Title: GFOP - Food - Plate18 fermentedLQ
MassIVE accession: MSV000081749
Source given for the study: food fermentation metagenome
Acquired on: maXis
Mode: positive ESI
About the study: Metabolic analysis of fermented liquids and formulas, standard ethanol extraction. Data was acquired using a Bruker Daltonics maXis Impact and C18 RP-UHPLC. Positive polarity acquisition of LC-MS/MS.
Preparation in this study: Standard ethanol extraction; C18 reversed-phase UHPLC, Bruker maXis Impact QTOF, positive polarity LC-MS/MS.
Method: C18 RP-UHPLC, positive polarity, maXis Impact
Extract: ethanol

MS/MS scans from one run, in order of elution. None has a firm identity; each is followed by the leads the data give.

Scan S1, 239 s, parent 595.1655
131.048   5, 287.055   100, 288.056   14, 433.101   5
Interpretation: Likely Cyanidin-3-O-rutinoside, CC1OC(OCC2OC(Oc3cc4c(O)cc(O)cc4[o+]c3-c3ccc(O)c(O)c3)C(O)C(O)C2O)C(O)C(O)C1O or a close isomer (C27H31O15, [M]+). Likely class: Flavonoids. Estimated probability 0.80.
Fragment ions: 287.055 C15H11O6+
Chance of each structure: 44% Cyanidin-3-O-rutinoside, CC1OC(OCC2OC(Oc3cc4c(O)cc(O)cc4[o+]c3-c3ccc(O)c(O)c3)C(O)C(O)C2O)C(O)C(O)C1O as [M]+ | 4% CC1OC(OC2C(CO)OC(Oc3cc4c(O)cc(O)cc4[o+]c3-c3ccc(O)c(O)c3)C(O)C2O)C(O)C(O)C1O as [M]+ | 4% CC1OC(Oc2cc3c(O)cc(O)cc3[o+]c2-c2ccc(O)c(O)c2)C(O)C(O)C1OC1OC(CO)C(O)C(O)C1O as [M]+ | 4% kaempferol-3-O-rutinoside, CC1OC(OCC2OC(Oc3c(-c4ccc(O)cc4)oc4cc(O)cc(O)c4c3=O)C(O)C(O)C2O)C(O)C(O)C1O as [M+H]+ | 3% CC1OC(Oc2cc3c(O)cc(O)cc3[o+]c2-c2ccc(O)c(O)c2)C(O)C(OC2OC(CO)C(O)C(O)C2O)C1O as [M]+ | 41% not listed

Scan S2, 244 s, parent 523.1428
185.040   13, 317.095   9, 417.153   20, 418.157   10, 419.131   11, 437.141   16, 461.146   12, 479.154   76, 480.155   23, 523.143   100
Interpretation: Mass differences fit CO2 to 479.154, C3H2O3 to 437.141. No confident formula. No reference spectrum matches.

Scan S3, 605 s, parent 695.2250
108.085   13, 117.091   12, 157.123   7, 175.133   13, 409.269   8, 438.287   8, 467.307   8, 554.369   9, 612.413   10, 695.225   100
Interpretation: Low-mass fragments fit 157.123 C9H17O2+, 117.091 C6H13O2+. No confident formula. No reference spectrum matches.

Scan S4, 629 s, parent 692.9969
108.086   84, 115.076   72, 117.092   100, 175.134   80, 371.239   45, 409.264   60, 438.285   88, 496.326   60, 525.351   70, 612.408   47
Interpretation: Low-mass fragments fit 115.076 C6H11O2+. No confident formula. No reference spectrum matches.

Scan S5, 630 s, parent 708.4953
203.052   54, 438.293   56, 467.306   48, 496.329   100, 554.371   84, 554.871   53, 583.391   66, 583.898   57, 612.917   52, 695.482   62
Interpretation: No confident formula. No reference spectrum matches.

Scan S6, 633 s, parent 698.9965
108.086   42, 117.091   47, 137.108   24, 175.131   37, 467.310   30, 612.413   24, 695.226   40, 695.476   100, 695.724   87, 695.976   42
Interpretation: Low-mass fragments fit 137.108 C8H13N2+, 117.091 C6H13O2+. No confident formula. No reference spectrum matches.

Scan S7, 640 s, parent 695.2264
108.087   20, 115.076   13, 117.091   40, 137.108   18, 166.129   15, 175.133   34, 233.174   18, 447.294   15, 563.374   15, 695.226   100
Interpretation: Low-mass fragments fit 137.108 C8H13N2+, 117.091 C6H13O2+, 115.076 C6H11O2+. No confident formula. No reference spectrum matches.

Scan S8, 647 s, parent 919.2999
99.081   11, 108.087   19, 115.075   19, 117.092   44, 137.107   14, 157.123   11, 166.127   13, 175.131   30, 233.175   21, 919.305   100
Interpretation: Low-mass fragments fit 157.123 C9H17O2+, 137.107 C8H13N2+, 117.092 C6H13O2+, 99.081 C6H11O+. No confident formula. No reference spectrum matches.

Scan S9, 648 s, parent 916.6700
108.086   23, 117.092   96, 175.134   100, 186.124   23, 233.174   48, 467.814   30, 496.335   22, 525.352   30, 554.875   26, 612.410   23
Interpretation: Low-mass fragments fit 117.092 C6H13O2+. No confident formula. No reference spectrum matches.

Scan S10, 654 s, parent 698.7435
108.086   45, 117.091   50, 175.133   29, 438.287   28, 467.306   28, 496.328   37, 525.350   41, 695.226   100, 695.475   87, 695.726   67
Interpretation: No confident formula. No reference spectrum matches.

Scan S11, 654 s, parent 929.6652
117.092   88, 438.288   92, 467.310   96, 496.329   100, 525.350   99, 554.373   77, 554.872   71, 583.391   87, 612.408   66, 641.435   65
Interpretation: Low-mass fragments fit 117.092 C6H13O2+. No confident formula. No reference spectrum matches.

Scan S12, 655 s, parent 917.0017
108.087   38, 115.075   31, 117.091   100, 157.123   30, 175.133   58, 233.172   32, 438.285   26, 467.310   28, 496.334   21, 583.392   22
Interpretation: Low-mass fragments fit 157.123 C9H17O2+, 117.091 C6H13O2+. No confident formula. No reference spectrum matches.

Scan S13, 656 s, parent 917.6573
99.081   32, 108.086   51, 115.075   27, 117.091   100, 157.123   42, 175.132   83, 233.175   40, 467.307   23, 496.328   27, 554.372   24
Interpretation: Low-mass fragments fit 99.081 C6H11O+. No confident formula. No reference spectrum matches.

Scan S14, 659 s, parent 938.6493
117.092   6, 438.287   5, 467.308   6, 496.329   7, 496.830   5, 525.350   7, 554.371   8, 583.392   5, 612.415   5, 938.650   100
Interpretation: Low-mass fragments fit 117.092 C6H13O2+. No confident formula. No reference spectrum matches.

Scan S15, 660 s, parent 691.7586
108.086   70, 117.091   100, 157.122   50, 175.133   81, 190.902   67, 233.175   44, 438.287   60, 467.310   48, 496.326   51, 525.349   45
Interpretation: Low-mass fragments fit 117.091 C6H13O2+. No confident formula. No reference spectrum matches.

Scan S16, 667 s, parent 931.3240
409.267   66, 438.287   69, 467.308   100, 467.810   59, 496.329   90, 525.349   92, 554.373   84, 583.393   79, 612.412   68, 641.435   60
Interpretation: No confident formula. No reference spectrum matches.

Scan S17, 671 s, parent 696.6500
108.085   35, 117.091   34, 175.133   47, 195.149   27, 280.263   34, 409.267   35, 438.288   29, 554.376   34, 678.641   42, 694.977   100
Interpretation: Ion formula probably C43H86NO5+.

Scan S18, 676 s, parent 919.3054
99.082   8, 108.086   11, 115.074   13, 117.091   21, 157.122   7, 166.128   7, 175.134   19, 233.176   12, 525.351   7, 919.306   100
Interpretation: Low-mass fragments fit 157.122 C9H17O2+. No confident formula. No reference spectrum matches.

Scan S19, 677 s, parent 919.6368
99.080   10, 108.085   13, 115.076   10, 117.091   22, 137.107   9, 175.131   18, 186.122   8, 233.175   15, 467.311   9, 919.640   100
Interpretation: Low-mass fragments fit 137.107 C8H13N2+, 115.076 C6H11O2+. No confident formula. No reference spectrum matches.

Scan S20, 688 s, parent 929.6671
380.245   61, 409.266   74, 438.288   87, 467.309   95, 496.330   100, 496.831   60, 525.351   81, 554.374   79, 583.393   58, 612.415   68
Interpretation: No confident formula. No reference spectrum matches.

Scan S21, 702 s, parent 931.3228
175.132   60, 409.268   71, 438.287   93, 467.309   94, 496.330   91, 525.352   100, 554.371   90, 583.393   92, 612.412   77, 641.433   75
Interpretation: No confident formula. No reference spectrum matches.

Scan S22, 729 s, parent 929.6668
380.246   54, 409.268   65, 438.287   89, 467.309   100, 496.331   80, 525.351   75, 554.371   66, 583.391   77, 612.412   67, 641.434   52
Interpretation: No confident formula. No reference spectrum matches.

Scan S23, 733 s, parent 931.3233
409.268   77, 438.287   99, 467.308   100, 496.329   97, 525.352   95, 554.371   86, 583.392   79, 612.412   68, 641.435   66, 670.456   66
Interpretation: No confident formula. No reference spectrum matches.
